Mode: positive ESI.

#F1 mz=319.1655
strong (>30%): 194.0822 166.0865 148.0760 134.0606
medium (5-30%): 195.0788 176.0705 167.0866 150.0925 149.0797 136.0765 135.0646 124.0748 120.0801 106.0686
Likely formula C17H22N2O4 ([M+H]+, ion C17H23N2O4+). (p = 0.87). Eluted at 4.4 min.
Assigned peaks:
  m/z 120.0801 C8H10N+
  m/z 134.0606 C8H8NO+
  m/z 136.0765 C8H10NO+
  m/z 148.0760 C9H10NO+
  m/z 150.0925 C9H12NO+
  m/z 166.0865 C9H12NO2+
  m/z 167.0866 C13H11+
  m/z 176.0705 C10H10NO2+
  m/z 194.0822 C10H12NO3+

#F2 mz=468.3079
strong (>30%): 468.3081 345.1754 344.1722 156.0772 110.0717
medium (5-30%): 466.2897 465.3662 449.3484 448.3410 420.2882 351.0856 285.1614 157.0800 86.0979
Best ion formula, uncertain: C24H42N3O6+. This scan alone may not settle the call. Eluted at 4.4 min.

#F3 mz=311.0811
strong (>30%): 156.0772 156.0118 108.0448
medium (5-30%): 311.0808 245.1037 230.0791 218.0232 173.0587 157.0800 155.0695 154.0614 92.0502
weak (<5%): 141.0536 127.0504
[M+H]+ of C12H14N4O4S, probably Sulfadimethoxine, COc1cc(NS(=O)(=O)c2ccc(N)cc2)nc(OC)n1. (p = 0.79). Eluted at 4.5 min.
Structure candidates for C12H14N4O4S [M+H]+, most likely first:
  0.79 Sulfadimethoxine, COc1cc(NS(=O)(=O)c2ccc(N)cc2)nc(OC)n1
  0.09 sulphamoprine, COc1cc(OC)nc(NS(=O)(=O)c2ccc(N)cc2)n1
  0.05 Sulfadoxine, COc1ncnc(NS(=O)(=O)c2ccc(N)cc2)c1OC
  0.07 something else
Assigned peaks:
  m/z 92.0502 C6H6N+
  m/z 108.0448 C6H6NO+
  m/z 154.0614 C6H8N3O2+
  m/z 156.0118 C6H6NO2S+
  m/z 156.0772 C6H10N3O2+
  m/z 218.0232 C6H8N3O4S+ (C6H7N lost)
  m/z 245.1037 C12H13N4O2+ (H2O2S lost)
  m/z 311.0808 C12H15N4O4S+ (precursor)

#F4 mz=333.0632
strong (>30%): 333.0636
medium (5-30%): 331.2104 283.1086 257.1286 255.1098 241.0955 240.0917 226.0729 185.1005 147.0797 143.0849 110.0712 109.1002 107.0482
Composition C12H14N4NaO4S+; not identified further. Another ion of the same compound would help confirm this. Eluted at 4.5 min.

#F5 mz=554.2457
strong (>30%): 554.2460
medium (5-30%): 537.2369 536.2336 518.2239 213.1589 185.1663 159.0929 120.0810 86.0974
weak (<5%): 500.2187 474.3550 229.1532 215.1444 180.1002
Mass differences fit 2 H2O to 518.2239. By mass alone: 120.0810 C8H10N+. No formula scored well. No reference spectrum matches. Eluted at 4.5 min.

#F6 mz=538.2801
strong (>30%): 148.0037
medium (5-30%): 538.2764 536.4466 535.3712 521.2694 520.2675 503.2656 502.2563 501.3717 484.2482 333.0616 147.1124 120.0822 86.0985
[M+Na]+ of C26H45NO7S; a weak lead is Taurocholic acid, CC(CCC(=O)NCCS(=O)(=O)O)C1CCC2C3C(O)CC4CC(O)CCC4(C)C3CC(O)C12C or something close to it. Eluted at 4.6 min.

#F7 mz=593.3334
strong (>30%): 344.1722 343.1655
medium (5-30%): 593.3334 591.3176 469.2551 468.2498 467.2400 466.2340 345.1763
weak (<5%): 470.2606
Likely formula C33H44N4O6 ([M+H]+, ion C33H45N4O6+). Likely class: Tetrapyrroles and derivatives. (p = 0.88). Eluted at 4.6 min.
Structure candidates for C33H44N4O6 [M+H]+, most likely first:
  0.12 CCC1=C(C)C(=O)NC1CC1=NC(=Cc2[nH]c(CC3NC(=O)C(CC)C3C)c(C)c2CCC(=O)O)C(CCC(=O)O)=C1C (in silico)
  0.04 CCC=C(C)C(Cc1[nH]c(C=C2N=C(CC3NC(=O)C(C)=C3CC)C(C)=C2CCC(=O)O)c(CCC(=O)O)c1C)NC=O
  0.84 something else
Assigned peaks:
  m/z 343.1655 C19H23N2O4+
  m/z 344.1722 C19H24N2O4+•
  m/z 466.2340 C26H32N3O5+
  m/z 468.2498 C26H34N3O5+
  m/z 593.3334 C33H45N4O6+ (precursor)

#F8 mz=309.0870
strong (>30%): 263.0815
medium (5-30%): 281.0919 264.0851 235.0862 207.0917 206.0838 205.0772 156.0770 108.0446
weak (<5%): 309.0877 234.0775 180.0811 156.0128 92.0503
[M+H]+ of C17H12N2O4, probably Flazin, O=C(O)c1cc2c([nH]c3ccccc32)c(-c2ccc(CO)o2)n1. (p = 0.80). Eluted at 4.6 min.
Structure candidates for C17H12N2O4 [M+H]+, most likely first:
  0.80 Flazin, O=C(O)c1cc2c([nH]c3ccccc32)c(-c2ccc(CO)o2)n1
  0.20 something else
Assigned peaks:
  m/z 92.0503 C6H6N+
  m/z 108.0446 C6H6NO+
  m/z 205.0772 C14H9N2+
  m/z 206.0838 C14H10N2+•
  m/z 207.0917 C14H11N2+
  m/z 235.0862 C15H11N2O+ (C2H2O3 lost)
  m/z 263.0815 C16H11N2O2+ (CH2O2 lost)
  m/z 281.0919 C16H13N2O3+ (CO lost)
  m/z 309.0877 C17H13N2O4+ (precursor)

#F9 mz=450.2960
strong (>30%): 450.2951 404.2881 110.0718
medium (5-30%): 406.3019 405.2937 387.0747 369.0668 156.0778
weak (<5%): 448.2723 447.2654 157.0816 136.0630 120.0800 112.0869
Likely formula C24H39N3O5 ([M+H]+, ion C24H40N3O5+). Eluted at 4.7 min.

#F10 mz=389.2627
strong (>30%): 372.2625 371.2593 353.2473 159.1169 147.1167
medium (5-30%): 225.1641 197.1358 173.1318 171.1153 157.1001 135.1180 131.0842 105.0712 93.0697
By mass alone: 159.1169 C12H15+, 147.1167 C11H15+, 93.0697 C7H9+. No formula scored well. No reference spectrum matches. Eluted at 4.7 min.

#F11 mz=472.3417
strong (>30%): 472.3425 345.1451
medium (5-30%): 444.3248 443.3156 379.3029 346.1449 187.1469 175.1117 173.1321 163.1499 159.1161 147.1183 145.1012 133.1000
By mass alone: 173.1321 C13H17+, 145.1012 C11H13+. No formula scored well. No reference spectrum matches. Eluted at 4.8 min.

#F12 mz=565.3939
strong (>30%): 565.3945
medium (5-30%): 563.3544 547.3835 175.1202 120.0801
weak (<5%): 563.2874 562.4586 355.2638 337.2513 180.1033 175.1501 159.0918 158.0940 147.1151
Mass differences fit H2O to 547.3835. By mass alone: 159.0918 C10H11N2+. No formula scored well. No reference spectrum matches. Eluted at 4.9 min.

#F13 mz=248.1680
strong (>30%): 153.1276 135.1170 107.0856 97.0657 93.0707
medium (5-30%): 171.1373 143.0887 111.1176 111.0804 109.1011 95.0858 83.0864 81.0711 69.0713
Composition C12H26NO2S+; not identified further. This scan alone may not settle the call. (p = 0.95). Eluted at 4.9 min.
Assigned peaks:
  m/z 83.0864 C6H11+
  m/z 93.0707 C7H9+
  m/z 95.0858 C7H11+
  m/z 97.0657 C6H9O+
  m/z 107.0856 C8H11+
  m/z 109.1011 C8H13+
  m/z 111.0804 C7H11O+
  m/z 111.1176 C8H15+
  m/z 135.1170 C10H15+
  m/z 143.0887 C8H15S+
  m/z 153.1276 C10H17O+ (C2H9NOS lost)
  m/z 171.1373 C10H19O2+ (C2H7NS lost)

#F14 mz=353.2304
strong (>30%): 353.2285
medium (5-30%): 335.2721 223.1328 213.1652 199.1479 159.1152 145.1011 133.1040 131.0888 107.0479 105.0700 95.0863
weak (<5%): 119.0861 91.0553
Best ion formula, uncertain: C18H34NaO5+. Another ion of the same compound would help confirm this. (p = 0.68). Eluted at 5.0 min.
Assigned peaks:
  m/z 91.0553 C7H7+
  m/z 95.0863 C7H11+
  m/z 105.0700 C8H9+
  m/z 119.0861 C9H11+
  m/z 145.1011 C11H13+
  m/z 199.1479 C15H19+
  m/z 353.2285 C18H34NaO5+ (precursor)

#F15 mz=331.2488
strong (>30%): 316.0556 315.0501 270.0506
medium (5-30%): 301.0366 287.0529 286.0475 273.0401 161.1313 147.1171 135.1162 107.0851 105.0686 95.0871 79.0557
Best ion formula, uncertain: C18H35O5+. This scan alone may not settle the call. Much of the strong signal is not assigned to this ion. Eluted at 5.0 min.

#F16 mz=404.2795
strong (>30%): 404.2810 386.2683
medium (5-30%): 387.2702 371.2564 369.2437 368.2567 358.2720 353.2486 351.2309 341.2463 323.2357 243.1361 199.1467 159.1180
Best ion formula, uncertain: C24H38NO4+. Another ion of the same compound would help confirm this. (p = 0.54). Eluted at 5.0 min.
Assigned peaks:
  m/z 159.1180 C12H15+
  m/z 351.2309 C24H31O2+ (2 H2O + NH3 lost)
  m/z 369.2437 C24H33O3+ (H2O + NH3 lost)
  m/z 386.2683 C24H36NO3+ (H2O lost)
  m/z 404.2810 C24H38NO4+ (precursor)

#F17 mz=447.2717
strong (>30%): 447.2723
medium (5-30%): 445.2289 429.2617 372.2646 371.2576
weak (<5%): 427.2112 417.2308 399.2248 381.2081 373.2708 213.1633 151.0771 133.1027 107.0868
Likely formula C24H40O6 ([M+Na]+, ion C24H40NaO6+). (p = 0.78). Eluted at 5.0 min.
Assigned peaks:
  m/z 213.1633 C16H21+
  m/z 372.2646 C22H37NaO3+•
  m/z 429.2617 C24H38NaO5+ (H2O lost)
  m/z 447.2723 C24H40NaO6+ (precursor)

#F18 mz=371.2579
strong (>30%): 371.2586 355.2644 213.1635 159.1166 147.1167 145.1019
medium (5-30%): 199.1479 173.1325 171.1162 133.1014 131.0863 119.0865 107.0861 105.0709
Composition C24H35O3+; not identified further. (p = 1.00). Eluted at 5.1 min.
Assigned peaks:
  m/z 105.0709 C8H9+
  m/z 107.0861 C8H11+
  m/z 119.0865 C9H11+
  m/z 131.0863 C10H11+
  m/z 133.1014 C10H13+
  m/z 145.1019 C11H13+
  m/z 147.1167 C11H15+
  m/z 159.1166 C12H15+
  m/z 171.1162 C13H15+
  m/z 173.1325 C13H17+
  m/z 199.1479 C15H19+
  m/z 213.1635 C16H21+
  m/z 371.2586 C24H35O3+ (precursor)

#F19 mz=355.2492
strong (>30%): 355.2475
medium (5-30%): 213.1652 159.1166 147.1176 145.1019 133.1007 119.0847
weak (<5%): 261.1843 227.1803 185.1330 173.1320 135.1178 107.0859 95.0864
Best ion formula, uncertain: C20H35O5+. This scan alone may not settle the call. (p = 0.71). Eluted at 5.1 min.
Assigned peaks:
  m/z 95.0864 C7H11+
  m/z 107.0859 C8H11+
  m/z 119.0847 C9H11+
  m/z 133.1007 C10H13+
  m/z 135.1178 C10H15+
  m/z 145.1019 C11H13+
  m/z 147.1176 C11H15+
  m/z 159.1166 C12H15+
  m/z 173.1320 C13H17+
  m/z 185.1330 C14H17+
  m/z 227.1803 C17H23+
  m/z 261.1843 C17H25O2+ (C3H10O3 lost)
  m/z 355.2475 C20H35O5+ (precursor)

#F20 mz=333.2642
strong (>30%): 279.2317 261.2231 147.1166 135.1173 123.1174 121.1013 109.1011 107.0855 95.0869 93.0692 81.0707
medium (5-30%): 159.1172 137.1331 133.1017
Likely formula C18H36O5 ([M+H]+, ion C18H37O5+). Likely class: Fatty Acyls. (p = 0.98). Eluted at 5.1 min.
Assigned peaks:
  m/z 81.0707 C6H9+
  m/z 93.0692 C7H9+
  m/z 107.0855 C8H11+
  m/z 109.1011 C8H13+
  m/z 121.1013 C9H13+
  m/z 123.1174 C9H15+
  m/z 133.1017 C10H13+
  m/z 135.1173 C10H15+
  m/z 137.1331 C10H17+
  m/z 147.1166 C11H15+
  m/z 159.1172 C12H15+
  m/z 279.2317 C18H31O2+ (3 H2O lost)

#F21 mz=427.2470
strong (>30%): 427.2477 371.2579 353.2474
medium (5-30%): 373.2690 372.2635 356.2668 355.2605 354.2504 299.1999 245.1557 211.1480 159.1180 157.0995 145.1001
[M+Na]+ of C24H36O5; probably 3a-7,12-diketo-cholanic-acid, CC(CCC(=O)O)C1CCC2C3C(=O)CC4CC(O)CCC4(C)C3CC(=O)C12C or a near isomer. Another ion of the same compound would help confirm this. (p = 0.78). Eluted at 5.2 min.
Assigned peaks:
  m/z 159.1180 C12H15+
  m/z 211.1480 C16H19+
  m/z 299.1999 C20H27O2+
  m/z 353.2474 C24H33O2+ (H3NaO3 lost)
  m/z 355.2605 C22H36NaO2+ (C2O3 lost)
  m/z 427.2477 C24H36NaO5+ (precursor)

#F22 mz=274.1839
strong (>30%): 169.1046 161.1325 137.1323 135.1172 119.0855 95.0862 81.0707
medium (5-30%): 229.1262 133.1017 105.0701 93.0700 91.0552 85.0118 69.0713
Best ion formula, uncertain: C14H28NO2S+. (p = 0.76). Eluted at 5.2 min.
Assigned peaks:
  m/z 81.0707 C6H9+
  m/z 91.0552 C7H7+
  m/z 93.0700 C7H9+
  m/z 95.0862 C7H11+
  m/z 105.0701 C8H9+
  m/z 119.0855 C9H11+
  m/z 133.1017 C10H13+
  m/z 135.1172 C10H15+
  m/z 137.1323 C10H17+
  m/z 161.1325 C12H17+
  m/z 169.1046 C10H17S+
  m/z 229.1262 C12H21O2S+ (C2H7N lost)

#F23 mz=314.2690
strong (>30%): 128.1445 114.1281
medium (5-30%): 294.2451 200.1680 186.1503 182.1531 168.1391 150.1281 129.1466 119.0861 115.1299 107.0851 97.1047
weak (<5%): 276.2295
Composition C18H36NO3+; not identified further. This scan alone may not settle the call. (p = 0.95). Eluted at 5.2 min.
Assigned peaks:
  m/z 107.0851 C8H11+
  m/z 114.1281 C7H16N+
  m/z 119.0861 C9H11+
  m/z 128.1445 C8H18N+
  m/z 150.1281 C10H16N+
  m/z 168.1391 C10H18NO+

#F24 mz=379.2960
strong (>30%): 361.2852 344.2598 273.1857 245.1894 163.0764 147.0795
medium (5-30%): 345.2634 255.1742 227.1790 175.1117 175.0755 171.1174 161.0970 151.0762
Likely formula C22H38N2O3 ([M+H]+, ion C22H39N2O3+). (p = 0.77). Eluted at 5.3 min.
Assigned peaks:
  m/z 151.0762 C9H11O2+
  m/z 161.0970 C11H13O+
  m/z 163.0764 C10H11O2+
  m/z 171.1174 C13H15+
  m/z 175.0755 C11H11O2+
  m/z 175.1117 C12H15O+
  m/z 245.1894 C17H25O+
  m/z 344.2598 C22H34NO2+ (H2O + NH3 lost)
  m/z 361.2852 C22H37N2O2+ (H2O lost)

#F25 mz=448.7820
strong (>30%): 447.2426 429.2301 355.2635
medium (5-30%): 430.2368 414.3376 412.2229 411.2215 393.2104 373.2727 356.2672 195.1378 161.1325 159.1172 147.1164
By mass alone: 161.1325 C12H17+, 159.1172 C12H15+, 147.1164 C11H15+. No formula scored well. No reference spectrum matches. Eluted at 5.3 min.

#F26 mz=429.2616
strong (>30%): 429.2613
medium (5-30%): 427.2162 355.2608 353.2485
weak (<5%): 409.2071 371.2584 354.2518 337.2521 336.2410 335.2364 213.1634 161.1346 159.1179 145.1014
Likely formula C24H38O5 ([M+Na]+, ion C24H38NaO5+). (p = 0.95). Eluted at 5.4 min.
Structure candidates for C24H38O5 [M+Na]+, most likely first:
  0.06 CC(CCC(=O)O)C1CCC2C3C(=O)C(O)C4CC(O)CCC4(C)C3CCC12C
  0.05 CC(CCC(=O)O)C1CCC2C3C(=CC(O)C12C)C1(C)CCC(O)CC1CC3O
  0.89 something else
Assigned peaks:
  m/z 145.1014 C11H13+
  m/z 159.1179 C12H15+
  m/z 213.1634 C16H21+
  m/z 353.2485 C24H33O2+ (H5NaO3 lost)
  m/z 355.2608 C22H36NaO2+ (C2H2O3 lost)
  m/z 371.2584 C24H35O3+ (H3NaO2 lost)
  m/z 429.2613 C24H38NaO5+ (precursor)

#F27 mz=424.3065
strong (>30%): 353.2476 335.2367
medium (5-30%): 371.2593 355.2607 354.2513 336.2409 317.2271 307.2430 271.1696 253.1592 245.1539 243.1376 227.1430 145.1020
[M+NH4]+ of C24H38O5; best candidate, uncertain: 7-Ketodeoxycholic acid, CC(CCC(=O)O)C1CCC2C3C(=O)CC4CC(O)CCC4(C)C3CC(O)C12C. Likely class: Steroids and steroid derivatives. (p = 0.65). Eluted at 5.4 min.
Structure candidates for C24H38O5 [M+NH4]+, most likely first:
  0.65 7-Ketodeoxycholic acid, CC(CCC(=O)O)C1CCC2C3C(=O)CC4CC(O)CCC4(C)C3CC(O)C12C
  0.35 something else
Assigned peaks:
  m/z 145.1020 C11H13+
  m/z 227.1430 C16H19O+
  m/z 307.2430 C23H31+
  m/z 335.2367 C24H31O+ (H11NO4 lost)
  m/z 353.2476 C24H33O2+ (H9NO3 lost)
  m/z 371.2593 C24H35O3+ (2 H2O + NH3 lost)

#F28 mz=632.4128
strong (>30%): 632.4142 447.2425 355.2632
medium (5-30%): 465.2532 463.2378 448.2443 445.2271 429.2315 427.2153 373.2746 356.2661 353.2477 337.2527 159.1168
By mass alone: 159.1168 C12H15+. No formula scored well. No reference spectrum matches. Eluted at 5.4 min.

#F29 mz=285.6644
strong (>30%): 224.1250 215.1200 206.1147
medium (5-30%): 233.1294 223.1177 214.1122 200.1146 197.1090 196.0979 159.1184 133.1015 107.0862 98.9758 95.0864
No formula scored well. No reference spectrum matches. Eluted at 5.5 min.

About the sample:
Source: Mus musculus
Acquired on: maXis
Preparation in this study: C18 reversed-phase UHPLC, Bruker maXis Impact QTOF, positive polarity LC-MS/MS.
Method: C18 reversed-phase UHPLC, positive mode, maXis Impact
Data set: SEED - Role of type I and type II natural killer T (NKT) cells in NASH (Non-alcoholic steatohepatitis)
